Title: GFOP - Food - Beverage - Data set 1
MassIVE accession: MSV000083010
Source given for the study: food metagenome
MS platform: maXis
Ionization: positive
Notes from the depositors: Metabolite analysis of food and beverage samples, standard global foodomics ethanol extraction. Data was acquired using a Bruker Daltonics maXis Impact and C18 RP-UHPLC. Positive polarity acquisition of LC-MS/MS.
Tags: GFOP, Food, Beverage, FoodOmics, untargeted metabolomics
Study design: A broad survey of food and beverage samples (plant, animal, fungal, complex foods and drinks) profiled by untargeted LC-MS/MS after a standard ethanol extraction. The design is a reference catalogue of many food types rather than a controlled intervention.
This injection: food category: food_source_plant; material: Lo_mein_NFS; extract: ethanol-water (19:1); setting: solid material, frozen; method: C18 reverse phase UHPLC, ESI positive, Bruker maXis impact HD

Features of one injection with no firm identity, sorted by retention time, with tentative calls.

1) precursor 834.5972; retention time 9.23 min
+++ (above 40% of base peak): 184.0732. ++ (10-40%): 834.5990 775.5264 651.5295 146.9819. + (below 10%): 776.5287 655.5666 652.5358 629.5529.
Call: Probably PC 40:6, C48H84NO8P, as [M+H]+. This scan alone may not settle the call. (p = 0.79)

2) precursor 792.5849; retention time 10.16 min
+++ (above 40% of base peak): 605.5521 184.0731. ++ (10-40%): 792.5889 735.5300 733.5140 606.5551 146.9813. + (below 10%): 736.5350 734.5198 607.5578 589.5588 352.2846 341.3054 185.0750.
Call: No formula scored well. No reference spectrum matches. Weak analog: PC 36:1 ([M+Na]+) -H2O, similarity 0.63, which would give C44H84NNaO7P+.

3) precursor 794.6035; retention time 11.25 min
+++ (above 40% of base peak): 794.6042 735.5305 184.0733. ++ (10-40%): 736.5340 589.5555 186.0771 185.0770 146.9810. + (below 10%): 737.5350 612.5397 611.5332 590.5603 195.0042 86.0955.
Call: Likely formula C46H84NO7P ([M+H]+, ion C46H85NO7P+). Class: Glycerophospholipids. This scan alone may not settle the call. (p = 0.78)

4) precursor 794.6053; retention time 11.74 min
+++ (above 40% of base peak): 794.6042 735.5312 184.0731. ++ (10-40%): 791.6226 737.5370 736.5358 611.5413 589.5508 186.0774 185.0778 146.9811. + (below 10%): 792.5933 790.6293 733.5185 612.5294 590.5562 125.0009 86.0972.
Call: Neutral losses: C3H9N to 735.5312. Probably PC O-38:5, C46H84NO7P, as [M+H]+. This ion alone may not settle the call. (p = 0.73)

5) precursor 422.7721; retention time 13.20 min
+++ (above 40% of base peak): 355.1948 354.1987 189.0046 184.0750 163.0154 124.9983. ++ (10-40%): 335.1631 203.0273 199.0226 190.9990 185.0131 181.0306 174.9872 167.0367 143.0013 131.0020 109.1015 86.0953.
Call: Low-mass fragments fit 109.1015 C8H13+, 86.0953 C5H12N+. No formula scored well. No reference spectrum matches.
